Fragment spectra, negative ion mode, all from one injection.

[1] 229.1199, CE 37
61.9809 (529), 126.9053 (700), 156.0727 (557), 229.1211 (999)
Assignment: Best ion formula, uncertain: C10H17N2O4-. Much of the strong signal is not assigned to this ion. RT = 13.0 min

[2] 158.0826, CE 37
68.8979 (222), 72.0457 (999, C3H6NO- loss of C4H6O2), 87.0927 (234), 158.0830 (247, C7H12NO3- (precursor))
Assignment: Ion C7H12NO3-, likely [M-H]- of C7H13NO3; structure open. Confidence 0.88. RT = 13.1 min

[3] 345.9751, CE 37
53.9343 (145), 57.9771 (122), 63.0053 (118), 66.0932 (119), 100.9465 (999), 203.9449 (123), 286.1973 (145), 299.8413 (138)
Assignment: Reads as inorganic or metal-containing ion. Confidence 0.65. RT = 13.1 min

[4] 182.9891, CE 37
68.9960 (741, CF3-), 71.1106 (31), 71.1150 (79), 97.3830 (20), 112.9860 (999, C2F3O2- loss of CHF3)
Assignment: Ion formula C3HF6O2-; adduct and structure open. Confidence 0.99. RT = 13.1 min

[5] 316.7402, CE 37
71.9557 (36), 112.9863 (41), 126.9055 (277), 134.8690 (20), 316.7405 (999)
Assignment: Reads as inorganic or metal-containing ion. Confidence 0.65. RT = 13.1 min

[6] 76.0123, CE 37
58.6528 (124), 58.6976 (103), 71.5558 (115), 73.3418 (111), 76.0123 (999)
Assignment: Ion formula C2H3O3-; adduct and structure open. What was isolated is the M+1 isotope of that ion. RT = 13.1 min

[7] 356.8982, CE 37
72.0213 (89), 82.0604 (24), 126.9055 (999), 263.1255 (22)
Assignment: Reads as inorganic or metal-containing ion. Confidence 0.65. RT = 13.2 min

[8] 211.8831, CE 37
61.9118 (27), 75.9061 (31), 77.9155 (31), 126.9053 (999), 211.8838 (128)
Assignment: Reads as inorganic or metal-containing ion. Confidence 0.65. RT = 13.2 min

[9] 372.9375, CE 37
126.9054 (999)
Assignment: Reads as inorganic or metal-containing ion. Confidence 0.65. RT = 13.2 min

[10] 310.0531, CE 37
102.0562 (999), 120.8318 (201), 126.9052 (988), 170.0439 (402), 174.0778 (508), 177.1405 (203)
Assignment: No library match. No confident formula. RT = 13.3 min

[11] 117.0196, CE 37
68.9467 (143), 73.0298 (999, C3H5O2- loss of CO2), 117.0202 (193, C4H5O4- (precursor))
Assignment: Ion formula C4H5O4-; adduct and structure open. A better scan would help confirm this. Confidence 0.98. The spectrum may be mixed. RT = 13.3 min

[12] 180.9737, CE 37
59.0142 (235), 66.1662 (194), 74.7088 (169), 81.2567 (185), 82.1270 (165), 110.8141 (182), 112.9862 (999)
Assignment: Likely salt cluster ion: C3H3O6Na2-. Confidence 0.97. RT = 13.3 min

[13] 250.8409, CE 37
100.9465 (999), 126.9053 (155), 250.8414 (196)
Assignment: Reads as inorganic or metal-containing ion. Confidence 0.65. RT = 13.4 min

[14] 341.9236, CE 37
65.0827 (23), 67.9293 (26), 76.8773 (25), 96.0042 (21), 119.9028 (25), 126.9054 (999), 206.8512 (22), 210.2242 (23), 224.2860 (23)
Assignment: Reads as inorganic or metal-containing ion. Confidence 0.65. RT = 13.4 min

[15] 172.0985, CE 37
58.1302 (177), 75.0090 (999, C2H3O3- loss of C6H11N), 113.3284 (224)
Assignment: Ion C8H14NO3-, likely [M-H]- of C8H15NO3; structure open. A better scan would help confirm this. Confidence 0.79. RT = 13.5 min

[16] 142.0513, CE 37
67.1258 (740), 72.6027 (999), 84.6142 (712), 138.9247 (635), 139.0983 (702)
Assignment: Ion formula C6H8NO3-; adduct and structure open. This ion alone may not settle the call. Much of the strong signal is not assigned to this ion. RT = 13.5 min

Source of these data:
Species: Mus musculus
Acquired on: Thermo Q Exactive Plus Orbitrap
Sample: time: 60 min after glutamine; treatment: 5 mM glutamine resupply after glutamine-free medium; genotype: wild type; material: primary hepatocytes; chromatography: Other; HILICpak VT50 2D column (150 mm x 2.0 mm, 5 µm particle size, Shodex, Japan)
Project: GLS2KO vs WT mouse hepatocytes
